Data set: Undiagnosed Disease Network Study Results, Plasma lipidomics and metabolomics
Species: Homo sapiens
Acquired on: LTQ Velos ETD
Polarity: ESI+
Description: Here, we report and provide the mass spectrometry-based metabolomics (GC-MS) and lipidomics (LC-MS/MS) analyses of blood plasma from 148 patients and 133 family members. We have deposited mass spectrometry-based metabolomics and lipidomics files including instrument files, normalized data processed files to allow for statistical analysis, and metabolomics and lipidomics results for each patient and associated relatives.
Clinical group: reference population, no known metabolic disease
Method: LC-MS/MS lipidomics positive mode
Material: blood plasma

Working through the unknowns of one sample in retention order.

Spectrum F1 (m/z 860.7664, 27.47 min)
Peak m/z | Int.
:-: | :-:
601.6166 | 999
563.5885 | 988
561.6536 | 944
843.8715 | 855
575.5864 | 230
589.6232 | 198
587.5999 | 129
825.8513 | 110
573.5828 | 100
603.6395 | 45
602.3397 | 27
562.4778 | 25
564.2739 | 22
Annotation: Best ion formula, uncertain: C54H102NO6+. This scan alone may not settle the call.

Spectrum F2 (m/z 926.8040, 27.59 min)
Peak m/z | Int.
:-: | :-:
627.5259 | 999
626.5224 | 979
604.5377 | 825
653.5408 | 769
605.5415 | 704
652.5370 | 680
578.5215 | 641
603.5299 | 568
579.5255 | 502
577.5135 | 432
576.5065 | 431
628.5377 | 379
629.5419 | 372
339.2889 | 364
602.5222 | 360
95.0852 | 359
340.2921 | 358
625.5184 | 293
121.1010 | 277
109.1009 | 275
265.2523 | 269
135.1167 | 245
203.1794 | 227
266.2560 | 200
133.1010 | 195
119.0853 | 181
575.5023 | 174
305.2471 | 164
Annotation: Composition C59H106NO6+; not identified further. The selected precursor is its M+2 isotope peak.

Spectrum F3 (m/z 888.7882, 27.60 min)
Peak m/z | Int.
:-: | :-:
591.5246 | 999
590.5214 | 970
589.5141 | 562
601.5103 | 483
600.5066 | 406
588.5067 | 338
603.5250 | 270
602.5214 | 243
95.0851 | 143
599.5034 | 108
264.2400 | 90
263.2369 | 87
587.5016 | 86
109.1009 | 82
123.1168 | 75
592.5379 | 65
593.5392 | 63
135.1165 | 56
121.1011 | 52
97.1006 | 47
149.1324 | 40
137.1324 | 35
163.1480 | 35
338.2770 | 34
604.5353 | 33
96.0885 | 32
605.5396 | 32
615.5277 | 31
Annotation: Composition C56H104NO6+; not identified further. The selected precursor is its M+2 isotope peak.

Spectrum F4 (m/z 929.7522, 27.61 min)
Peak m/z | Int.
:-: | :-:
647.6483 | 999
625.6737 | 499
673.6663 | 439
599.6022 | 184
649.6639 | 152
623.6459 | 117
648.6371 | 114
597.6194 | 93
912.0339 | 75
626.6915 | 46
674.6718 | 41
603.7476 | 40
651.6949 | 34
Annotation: Likely formula C59H102O6 ([M+Na]+, ion C59H102NaO6+). Class: Glycerolipids. This scan alone may not settle the call.
Peak assignments: 647.6483: C47H83+ | 649.6639: C47H85+

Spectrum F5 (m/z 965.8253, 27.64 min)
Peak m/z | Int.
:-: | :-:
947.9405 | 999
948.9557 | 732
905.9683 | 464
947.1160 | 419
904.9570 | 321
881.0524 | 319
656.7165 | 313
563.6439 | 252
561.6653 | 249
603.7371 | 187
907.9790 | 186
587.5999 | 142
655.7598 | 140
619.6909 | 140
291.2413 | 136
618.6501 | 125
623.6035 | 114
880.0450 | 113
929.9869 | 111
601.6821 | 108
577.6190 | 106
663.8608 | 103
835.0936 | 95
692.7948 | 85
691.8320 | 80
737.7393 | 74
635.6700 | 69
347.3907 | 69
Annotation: Best ion formula, uncertain: C61H109N2O6+. This ion alone may not settle the call.

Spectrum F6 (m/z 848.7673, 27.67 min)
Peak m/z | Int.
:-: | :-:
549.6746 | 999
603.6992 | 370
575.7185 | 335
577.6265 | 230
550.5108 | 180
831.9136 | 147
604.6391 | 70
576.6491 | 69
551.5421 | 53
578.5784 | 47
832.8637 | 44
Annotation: Best ion formula, uncertain: C53H102NO6+. This scan alone may not settle the call.

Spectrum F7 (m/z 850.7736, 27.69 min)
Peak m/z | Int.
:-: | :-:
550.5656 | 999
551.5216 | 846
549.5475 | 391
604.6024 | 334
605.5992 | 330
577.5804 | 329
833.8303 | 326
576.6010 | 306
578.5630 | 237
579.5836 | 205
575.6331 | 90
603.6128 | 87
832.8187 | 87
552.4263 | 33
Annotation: Best ion formula, uncertain: C53H102NO6+. The selected precursor is its M+2 isotope peak.

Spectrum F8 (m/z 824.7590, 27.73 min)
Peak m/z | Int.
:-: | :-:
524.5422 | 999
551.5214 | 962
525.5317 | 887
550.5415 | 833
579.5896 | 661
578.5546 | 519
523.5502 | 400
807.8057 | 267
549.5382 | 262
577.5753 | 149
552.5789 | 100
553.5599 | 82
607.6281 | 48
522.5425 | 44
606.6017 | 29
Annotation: Best ion formula, uncertain: C51H100NO6+. The selected precursor is its M+2 isotope peak.

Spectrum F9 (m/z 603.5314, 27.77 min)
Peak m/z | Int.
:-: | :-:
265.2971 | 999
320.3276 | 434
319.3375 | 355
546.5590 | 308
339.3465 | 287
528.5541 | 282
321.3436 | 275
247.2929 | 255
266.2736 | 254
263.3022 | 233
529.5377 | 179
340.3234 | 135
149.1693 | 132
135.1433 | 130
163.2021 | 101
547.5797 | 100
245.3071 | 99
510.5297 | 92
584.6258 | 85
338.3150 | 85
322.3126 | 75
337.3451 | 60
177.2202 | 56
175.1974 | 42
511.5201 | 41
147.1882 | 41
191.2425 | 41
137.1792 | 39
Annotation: Best ion formula, uncertain: C39H71O4+. This scan alone may not settle the call.

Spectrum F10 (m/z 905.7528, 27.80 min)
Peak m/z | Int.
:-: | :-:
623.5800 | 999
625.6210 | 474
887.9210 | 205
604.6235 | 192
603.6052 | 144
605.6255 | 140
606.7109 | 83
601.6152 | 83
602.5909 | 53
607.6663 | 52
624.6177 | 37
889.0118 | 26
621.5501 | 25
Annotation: Best ion formula, uncertain: C59H101O6+. This scan alone may not settle the call.

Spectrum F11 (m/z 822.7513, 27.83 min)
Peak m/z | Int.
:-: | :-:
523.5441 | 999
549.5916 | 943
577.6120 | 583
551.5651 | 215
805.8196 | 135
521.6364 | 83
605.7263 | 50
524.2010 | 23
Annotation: Composition C51H100NO6+; not identified further. This scan alone may not settle the call.

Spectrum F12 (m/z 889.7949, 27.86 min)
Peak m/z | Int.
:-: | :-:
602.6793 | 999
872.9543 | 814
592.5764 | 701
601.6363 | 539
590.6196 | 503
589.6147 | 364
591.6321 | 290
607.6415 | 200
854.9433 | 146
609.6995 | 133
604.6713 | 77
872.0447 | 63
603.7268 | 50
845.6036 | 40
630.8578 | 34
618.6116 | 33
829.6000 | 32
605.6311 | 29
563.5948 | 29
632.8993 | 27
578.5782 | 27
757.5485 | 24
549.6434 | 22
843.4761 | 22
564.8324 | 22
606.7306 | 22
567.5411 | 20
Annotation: Best ion formula, uncertain: C55H105N2O6+. This ion alone may not settle the call.

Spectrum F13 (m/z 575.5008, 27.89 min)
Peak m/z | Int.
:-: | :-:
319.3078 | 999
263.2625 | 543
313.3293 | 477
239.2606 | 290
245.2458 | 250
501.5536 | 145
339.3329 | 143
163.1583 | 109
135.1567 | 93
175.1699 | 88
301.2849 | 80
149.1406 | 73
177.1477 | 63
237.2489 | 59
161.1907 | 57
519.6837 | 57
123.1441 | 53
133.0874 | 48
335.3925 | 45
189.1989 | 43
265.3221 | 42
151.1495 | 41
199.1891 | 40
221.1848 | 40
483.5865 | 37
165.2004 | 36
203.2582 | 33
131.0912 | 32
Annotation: Composition C37H67O4+; not identified further. This scan alone may not settle the call.

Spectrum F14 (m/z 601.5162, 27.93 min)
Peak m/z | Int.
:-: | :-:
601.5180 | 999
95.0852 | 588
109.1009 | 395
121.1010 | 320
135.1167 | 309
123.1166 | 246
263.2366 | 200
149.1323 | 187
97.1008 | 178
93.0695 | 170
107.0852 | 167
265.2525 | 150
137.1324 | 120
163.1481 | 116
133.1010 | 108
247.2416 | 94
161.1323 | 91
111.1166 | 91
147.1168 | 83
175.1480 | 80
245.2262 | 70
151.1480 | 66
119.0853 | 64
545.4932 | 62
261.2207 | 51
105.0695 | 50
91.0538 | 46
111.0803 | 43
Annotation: Likely formula C39H70O5 ([M+H-H2O]+, ion C39H69O4+).
Peak assignments: 91.0538: C7H7+ | 93.0695: C7H9+ | 95.0852: C7H11+ | 97.1008: C7H13+ | 105.0695: C8H9+ | 107.0852: C8H11+ | 109.1009: C8H13+ | 111.0803: C7H11O+ | 111.1166: C8H15+ | 119.0853: C9H11+ | 121.1010: C9H13+ | 123.1166: C9H15+ | 133.1010: C10H13+ | 135.1167: C10H15+ | 137.1324: C10H17+ | 147.1168: C11H15+ | 149.1323: C11H17+ | 151.1480: C11H19+ | 161.1323: C12H17+ | 163.1481: C12H19+ | 175.1480: C13H19+ | 245.2262: C18H29+ | 247.2416: C18H31+ | 261.2207: C18H29O+ | 263.2366: C18H31O+ | 265.2525: C18H33O+ | 545.4932: C36H65O3+ (loss of C3H4O) | 601.5180: C39H69O4+ (precursor)

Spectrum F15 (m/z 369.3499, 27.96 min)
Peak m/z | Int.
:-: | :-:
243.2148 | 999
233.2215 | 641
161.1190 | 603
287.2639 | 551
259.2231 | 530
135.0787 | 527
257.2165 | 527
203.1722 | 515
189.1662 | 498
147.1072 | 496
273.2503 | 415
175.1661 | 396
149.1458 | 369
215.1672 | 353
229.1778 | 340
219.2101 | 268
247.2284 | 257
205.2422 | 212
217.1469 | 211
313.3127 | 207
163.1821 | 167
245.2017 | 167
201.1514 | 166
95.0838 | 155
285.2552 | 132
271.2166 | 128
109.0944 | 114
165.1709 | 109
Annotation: Best ion formula, uncertain: C27H45+. This scan alone may not settle the call. Much of the strong signal is not assigned to this ion.

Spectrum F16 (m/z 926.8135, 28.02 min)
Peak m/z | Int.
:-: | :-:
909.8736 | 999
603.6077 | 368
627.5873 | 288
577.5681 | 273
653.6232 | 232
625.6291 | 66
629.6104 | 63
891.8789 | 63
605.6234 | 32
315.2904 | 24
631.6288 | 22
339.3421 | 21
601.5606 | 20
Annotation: Best ion formula, uncertain: C59H108NO6+.

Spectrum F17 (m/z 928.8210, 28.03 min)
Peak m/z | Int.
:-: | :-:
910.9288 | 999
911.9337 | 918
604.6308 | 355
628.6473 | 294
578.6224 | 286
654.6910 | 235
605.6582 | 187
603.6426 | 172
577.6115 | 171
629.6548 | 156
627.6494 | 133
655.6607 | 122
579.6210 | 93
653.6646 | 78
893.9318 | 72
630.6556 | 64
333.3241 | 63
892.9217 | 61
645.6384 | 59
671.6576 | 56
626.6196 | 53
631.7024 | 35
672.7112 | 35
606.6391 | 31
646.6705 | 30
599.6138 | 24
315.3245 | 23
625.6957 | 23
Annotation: Composition C59H108NO6+; not identified further. The selected precursor is its M+2 isotope peak.

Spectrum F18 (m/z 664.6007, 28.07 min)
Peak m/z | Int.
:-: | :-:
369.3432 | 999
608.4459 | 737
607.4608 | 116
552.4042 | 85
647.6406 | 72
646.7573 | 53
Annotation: Best ion formula, uncertain: C45H78NO2+. Much of the strong signal is not assigned to this ion.

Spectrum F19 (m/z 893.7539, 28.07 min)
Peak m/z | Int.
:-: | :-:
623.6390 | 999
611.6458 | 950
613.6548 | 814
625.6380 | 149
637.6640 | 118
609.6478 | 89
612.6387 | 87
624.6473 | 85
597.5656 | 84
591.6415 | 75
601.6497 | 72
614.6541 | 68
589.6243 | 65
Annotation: Composition C56H102NaO6+; not identified further. This scan alone may not settle the call.
